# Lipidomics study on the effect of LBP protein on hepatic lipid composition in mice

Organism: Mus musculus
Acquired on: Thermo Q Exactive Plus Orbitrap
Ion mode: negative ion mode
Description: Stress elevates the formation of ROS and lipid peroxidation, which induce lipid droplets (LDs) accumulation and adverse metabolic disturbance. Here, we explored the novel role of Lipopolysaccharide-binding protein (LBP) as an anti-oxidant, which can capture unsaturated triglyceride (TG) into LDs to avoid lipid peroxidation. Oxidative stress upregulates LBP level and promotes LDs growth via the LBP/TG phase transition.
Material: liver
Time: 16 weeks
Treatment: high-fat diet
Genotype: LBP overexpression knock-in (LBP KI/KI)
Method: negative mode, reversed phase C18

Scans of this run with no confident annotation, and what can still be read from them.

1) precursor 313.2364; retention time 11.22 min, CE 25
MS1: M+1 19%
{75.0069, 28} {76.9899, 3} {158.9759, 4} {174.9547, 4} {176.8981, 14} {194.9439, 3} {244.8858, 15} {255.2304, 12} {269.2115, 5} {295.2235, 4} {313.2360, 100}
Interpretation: Tentative composition C18H33O4-.

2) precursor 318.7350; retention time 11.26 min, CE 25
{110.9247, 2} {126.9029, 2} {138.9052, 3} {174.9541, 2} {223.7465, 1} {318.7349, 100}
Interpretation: Reads as inorganic or metal-containing ion. Estimated probability 0.80.

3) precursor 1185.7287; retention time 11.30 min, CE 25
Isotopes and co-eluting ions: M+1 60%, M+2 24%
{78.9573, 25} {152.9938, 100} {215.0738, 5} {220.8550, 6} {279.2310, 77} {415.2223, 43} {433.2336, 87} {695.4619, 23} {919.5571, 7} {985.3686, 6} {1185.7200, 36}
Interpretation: C63H111O16P2-; most likely C63H112O16P2 as [M-H]-. No structure assigned. Estimated probability 0.74.
Structure candidates for C63H112O16P2 [M-H]-, most likely first: 0.43 CCCCCC=CCC=CCCCCCCCC(=O)OCC(O)COP(=O)(O)OCC(O)COP(=O)(O)OCC(COC(=O)CCCCCCCC=CCC=CCCCCC)OC(=O)CCCCCCCC=CCC=CCCCCC; 0.15 1,2,2'-trilinoleoyl-,1'-monolysocardiolipin, CCCCCC=CCC=CCCCCCCCC(=O)OCC(COP(=O)(O)OCC(O)COP(=O)(O)OCC(CO)OC(=O)CCCCCCCC=CCC=CCCCCC)OC(=O)CCCCCCCC=CCC=CCCCCC; 0.42 other
Peaks: 1185.7200 C63H111O16P2- precursor; 919.5571 C51H85O10P2-; 695.4619 C39H68O8P-; 415.2223 C21H36O6P-; 279.2310 C18H31O2-; 152.9938 C3H6O5P-

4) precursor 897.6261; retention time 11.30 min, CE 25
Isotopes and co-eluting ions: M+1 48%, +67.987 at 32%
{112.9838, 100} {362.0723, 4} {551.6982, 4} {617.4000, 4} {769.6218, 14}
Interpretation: Tentative composition C47H91N2NaO10P-. Another ion of the same compound would help confirm this. Estimated probability 0.84.
Peaks: 112.9838 C2H2NaO4-

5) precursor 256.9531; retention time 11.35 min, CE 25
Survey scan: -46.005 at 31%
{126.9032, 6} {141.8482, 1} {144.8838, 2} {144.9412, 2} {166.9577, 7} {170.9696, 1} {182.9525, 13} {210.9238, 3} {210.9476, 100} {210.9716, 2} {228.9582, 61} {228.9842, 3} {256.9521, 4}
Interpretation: Reads as inorganic or metal-containing ion. Estimated probability 0.80.

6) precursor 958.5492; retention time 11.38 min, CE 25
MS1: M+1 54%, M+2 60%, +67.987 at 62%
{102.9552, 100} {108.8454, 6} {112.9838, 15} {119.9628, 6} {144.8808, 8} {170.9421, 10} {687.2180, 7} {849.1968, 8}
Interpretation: Tentative composition C52H80NO15-. A better scan would help confirm this. Much of the strong signal is not assigned to this ion.

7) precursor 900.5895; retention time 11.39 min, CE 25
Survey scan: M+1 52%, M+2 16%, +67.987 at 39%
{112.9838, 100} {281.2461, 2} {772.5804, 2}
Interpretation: Tentative composition C48H87NO12P-. Another ion of the same compound would help confirm this. Much of the strong signal is not assigned to this ion.

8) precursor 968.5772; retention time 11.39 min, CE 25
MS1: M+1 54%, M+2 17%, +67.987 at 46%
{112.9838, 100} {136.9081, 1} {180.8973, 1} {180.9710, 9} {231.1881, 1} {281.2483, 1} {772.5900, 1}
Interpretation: Tentative composition C49H86F3NO12P-. Another ion of the same compound would help confirm this. Estimated probability 0.72.
Peaks: 180.9710 CH4F2O6P-

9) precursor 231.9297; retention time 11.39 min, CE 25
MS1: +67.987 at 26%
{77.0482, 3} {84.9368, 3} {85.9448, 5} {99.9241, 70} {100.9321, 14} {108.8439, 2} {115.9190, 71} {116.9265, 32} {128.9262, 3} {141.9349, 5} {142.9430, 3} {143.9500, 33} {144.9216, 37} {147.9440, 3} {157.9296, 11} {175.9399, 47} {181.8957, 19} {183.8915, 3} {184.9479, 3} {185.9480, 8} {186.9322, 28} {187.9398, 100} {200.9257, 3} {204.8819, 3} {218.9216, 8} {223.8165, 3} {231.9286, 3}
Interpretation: Reads as inorganic or metal-containing ion. Estimated probability 0.80.

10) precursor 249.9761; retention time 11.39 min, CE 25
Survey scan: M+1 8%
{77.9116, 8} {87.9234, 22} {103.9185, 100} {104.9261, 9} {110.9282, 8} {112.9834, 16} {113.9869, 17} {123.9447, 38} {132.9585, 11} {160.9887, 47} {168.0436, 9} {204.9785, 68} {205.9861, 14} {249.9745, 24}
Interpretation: Reads as inorganic or metal-containing ion. Estimated probability 0.80.

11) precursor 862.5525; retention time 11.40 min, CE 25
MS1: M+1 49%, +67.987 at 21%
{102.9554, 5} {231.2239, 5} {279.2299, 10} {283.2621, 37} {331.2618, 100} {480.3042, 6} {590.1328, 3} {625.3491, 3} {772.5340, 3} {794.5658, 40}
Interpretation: Likely the lipid PE 40:4 (C45H82NO8P, [M-H+HCOONa]-). Another ion of the same compound would help confirm this. Estimated probability 0.75.
Peaks: 794.5658 C45H81NO8P- (loss of CHNaO2); 331.2618 C22H35O2-; 283.2621 C18H35O2-; 279.2299 C18H31O2-; 102.9554 HNaO3P-

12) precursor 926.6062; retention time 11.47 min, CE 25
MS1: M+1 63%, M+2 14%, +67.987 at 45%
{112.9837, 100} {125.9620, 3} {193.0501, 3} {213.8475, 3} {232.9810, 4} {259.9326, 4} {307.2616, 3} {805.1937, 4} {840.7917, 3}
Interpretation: Tentative composition C48H90NNaO12P-. Another ion of the same compound would help confirm this. Much of the strong signal is not assigned to this ion.

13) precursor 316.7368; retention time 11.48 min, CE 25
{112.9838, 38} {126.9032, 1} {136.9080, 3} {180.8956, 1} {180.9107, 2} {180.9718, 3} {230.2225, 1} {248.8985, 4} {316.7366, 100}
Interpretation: Reads as inorganic or metal-containing ion. Estimated probability 0.80. The spectrum may be mixed.

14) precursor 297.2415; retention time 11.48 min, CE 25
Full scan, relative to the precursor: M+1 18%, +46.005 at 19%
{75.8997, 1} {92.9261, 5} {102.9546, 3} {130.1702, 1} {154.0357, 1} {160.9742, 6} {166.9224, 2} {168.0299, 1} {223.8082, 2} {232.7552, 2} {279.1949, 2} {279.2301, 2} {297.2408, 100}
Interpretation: Tentative composition C18H33O3-.

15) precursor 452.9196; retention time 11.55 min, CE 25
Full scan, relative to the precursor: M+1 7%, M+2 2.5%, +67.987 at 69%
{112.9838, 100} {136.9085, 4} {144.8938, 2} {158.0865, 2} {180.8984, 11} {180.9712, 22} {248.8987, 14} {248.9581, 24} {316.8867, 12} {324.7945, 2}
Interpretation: Reads as inorganic or metal-containing ion. Estimated probability 0.80.

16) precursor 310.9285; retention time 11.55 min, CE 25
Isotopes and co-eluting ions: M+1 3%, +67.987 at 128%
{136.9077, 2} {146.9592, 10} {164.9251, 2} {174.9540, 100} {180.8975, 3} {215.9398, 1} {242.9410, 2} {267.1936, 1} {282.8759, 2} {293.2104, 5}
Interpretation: Reads as inorganic or metal-containing ion. Estimated probability 0.80.
